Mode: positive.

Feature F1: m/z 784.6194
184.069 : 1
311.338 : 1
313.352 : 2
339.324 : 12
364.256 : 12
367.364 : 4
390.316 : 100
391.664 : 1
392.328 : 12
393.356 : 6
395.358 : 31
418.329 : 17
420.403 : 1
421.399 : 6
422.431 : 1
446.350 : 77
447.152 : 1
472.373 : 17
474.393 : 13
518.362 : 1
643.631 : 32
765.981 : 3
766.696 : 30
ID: Main product ions: 418.329 C26H44NO3+, 390.316 C28H40N+. Tentative composition C45H87NO7P+. Likely class: Glycerophospholipids. RT = 3817 s

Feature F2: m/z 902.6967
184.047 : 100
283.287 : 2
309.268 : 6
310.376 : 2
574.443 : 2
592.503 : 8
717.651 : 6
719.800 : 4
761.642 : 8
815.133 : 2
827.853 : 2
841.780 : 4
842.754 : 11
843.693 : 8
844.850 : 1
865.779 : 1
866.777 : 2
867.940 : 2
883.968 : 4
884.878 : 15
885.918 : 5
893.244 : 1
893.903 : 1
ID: Tentative composition C54H97NO7P+. A better scan would help confirm this. RT = 3818 s

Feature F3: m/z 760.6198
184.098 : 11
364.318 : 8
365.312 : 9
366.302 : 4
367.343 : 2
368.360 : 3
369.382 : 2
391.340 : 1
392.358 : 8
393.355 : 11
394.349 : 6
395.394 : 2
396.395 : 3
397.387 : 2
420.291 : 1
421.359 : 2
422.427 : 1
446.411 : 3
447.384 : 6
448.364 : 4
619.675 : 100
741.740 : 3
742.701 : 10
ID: Ion formula C43H87NO7P+; adduct and structure open. A better scan would help confirm this. Much of the strong signal is not assigned to this ion. RT = 3819 s

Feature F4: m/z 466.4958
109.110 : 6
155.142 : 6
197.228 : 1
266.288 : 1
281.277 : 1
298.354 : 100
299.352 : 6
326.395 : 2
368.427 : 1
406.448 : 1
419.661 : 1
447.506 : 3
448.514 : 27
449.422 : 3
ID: Tentative composition C31H64NO+. A better scan would help confirm this. RT = 3822 s

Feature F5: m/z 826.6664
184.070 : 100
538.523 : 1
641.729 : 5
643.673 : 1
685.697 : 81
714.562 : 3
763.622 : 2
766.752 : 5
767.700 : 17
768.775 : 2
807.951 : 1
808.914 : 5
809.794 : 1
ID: Tentative composition C48H93NO7P+. RT = 3825 s

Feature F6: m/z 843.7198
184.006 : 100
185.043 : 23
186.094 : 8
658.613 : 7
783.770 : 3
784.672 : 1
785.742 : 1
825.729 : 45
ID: Tentative composition C49H98N2O6P+. The selected precursor is its M+2 isotope peak. RT = 3829 s

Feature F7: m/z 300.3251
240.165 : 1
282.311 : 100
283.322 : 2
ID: Ion formula C19H42NO+; adduct and structure open. A better scan would help confirm this. RT = 3830 s

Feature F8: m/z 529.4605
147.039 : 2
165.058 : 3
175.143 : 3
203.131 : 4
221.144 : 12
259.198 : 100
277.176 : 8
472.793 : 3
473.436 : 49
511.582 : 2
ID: Ion formula C35H61O3+; adduct and structure open. A better scan would help confirm this. Much of the strong signal is not assigned to this ion. RT = 3834 s

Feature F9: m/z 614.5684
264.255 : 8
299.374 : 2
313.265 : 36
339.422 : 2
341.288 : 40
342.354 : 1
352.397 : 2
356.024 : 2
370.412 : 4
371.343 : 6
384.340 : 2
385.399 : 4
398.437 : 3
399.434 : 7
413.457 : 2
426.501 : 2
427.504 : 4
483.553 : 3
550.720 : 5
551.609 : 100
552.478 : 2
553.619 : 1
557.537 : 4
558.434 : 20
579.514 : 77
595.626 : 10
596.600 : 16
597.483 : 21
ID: Tentative composition C37H76NO5+. Much of the strong signal is not assigned to this ion. RT = 3852 s

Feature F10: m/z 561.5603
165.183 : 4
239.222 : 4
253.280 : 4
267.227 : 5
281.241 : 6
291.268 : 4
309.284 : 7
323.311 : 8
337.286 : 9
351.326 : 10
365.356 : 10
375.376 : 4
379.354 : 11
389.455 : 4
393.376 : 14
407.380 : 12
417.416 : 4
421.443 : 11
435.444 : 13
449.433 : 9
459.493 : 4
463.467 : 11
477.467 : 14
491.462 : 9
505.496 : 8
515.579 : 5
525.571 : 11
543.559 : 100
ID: Tentative composition C38H73O2+. A better scan would help confirm this. Much of the strong signal is not assigned to this ion. RT = 3853 s

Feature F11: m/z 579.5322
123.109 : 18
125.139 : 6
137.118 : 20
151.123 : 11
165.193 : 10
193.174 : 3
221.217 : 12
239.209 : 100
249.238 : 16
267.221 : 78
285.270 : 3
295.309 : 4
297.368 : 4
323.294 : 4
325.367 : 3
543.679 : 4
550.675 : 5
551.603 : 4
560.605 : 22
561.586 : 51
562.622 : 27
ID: Ion formula C37H71O4+; adduct and structure open. A better scan would help confirm this. RT = 3853 s

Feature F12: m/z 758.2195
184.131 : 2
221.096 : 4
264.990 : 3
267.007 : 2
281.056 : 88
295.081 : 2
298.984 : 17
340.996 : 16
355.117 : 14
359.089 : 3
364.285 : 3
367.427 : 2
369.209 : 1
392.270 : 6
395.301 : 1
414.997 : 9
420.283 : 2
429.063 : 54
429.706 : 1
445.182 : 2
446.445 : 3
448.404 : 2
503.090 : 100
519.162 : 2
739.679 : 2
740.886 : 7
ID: Reads as siloxane background ion. A better scan would help confirm this. RT = 3856 s

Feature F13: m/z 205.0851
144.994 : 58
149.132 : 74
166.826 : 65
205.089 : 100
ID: Tentative composition C12H13O3+. A better scan would help confirm this. RT = 3860 s

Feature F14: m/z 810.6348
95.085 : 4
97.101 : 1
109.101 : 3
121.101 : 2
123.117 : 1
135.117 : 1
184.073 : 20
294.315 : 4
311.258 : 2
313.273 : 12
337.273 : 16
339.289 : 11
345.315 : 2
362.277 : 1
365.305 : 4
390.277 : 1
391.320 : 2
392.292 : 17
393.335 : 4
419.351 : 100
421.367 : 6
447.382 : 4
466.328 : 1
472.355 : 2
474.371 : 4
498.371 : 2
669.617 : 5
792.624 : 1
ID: Assigned ions: 419.351 C27H47O3+, 337.273 C21H37O3+, 313.273 C19H37O3+, 184.073 C5H15NO4P+. Tentative composition C47H89NO7P+. Likely class: Glycerophospholipids. RT = 3862 s

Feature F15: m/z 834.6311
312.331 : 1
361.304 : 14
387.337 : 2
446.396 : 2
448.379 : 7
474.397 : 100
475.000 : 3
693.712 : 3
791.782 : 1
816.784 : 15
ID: Ion formula C49H89NO7P+; adduct and structure open. Likely class: Glycerophospholipids. A better scan would help confirm this. RT = 3867 s

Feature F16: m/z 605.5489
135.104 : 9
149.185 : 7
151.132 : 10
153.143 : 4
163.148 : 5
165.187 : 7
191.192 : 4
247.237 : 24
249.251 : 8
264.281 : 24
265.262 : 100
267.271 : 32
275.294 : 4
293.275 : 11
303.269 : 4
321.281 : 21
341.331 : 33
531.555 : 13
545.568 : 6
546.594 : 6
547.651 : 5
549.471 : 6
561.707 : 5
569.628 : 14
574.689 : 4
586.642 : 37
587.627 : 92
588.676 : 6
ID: Tentative composition C39H73O4+. RT = 3871 s

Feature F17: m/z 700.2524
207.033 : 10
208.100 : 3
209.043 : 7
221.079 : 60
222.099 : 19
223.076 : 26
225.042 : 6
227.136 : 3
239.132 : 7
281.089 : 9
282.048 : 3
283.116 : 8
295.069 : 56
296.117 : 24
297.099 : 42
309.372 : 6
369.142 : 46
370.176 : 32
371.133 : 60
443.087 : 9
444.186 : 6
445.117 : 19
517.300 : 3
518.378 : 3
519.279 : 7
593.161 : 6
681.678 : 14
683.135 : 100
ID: Reads as siloxane background ion. A better scan would help confirm this. RT = 3872 s

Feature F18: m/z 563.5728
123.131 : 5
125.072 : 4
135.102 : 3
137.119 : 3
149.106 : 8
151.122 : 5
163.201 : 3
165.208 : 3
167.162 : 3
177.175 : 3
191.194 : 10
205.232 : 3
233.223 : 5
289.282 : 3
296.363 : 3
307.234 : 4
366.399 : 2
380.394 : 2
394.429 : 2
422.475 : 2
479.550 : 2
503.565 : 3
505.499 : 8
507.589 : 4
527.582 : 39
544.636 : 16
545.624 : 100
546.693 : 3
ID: Ion formula C38H75O2+; adduct and structure open. A better scan would help confirm this. Much of the strong signal is not assigned to this ion. RT = 3873 s

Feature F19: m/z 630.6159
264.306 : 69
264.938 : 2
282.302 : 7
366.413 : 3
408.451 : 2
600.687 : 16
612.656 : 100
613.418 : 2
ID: Ion formula C42H80NO2+; adduct and structure open. A better scan would help confirm this. Much of the strong signal is not assigned to this ion. RT = 3875 s

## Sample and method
Organism or sample type: Homo sapiens
Instrument: LTQ Orbitrap Velos
Study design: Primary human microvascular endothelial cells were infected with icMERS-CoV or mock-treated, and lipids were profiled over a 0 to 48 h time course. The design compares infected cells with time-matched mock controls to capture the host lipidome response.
Sample metadata: time: 0 h; treatment: mock infection; method: lipidomics, positive mode, HSS T3 column, LTQ Orbitrap Velos; extract: MPLEx chloroform phase (lipids); material: primary human microvascular endothelial cells
Project: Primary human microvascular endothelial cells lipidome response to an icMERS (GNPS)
Tags: omics, lipidomics, MERS-CoV
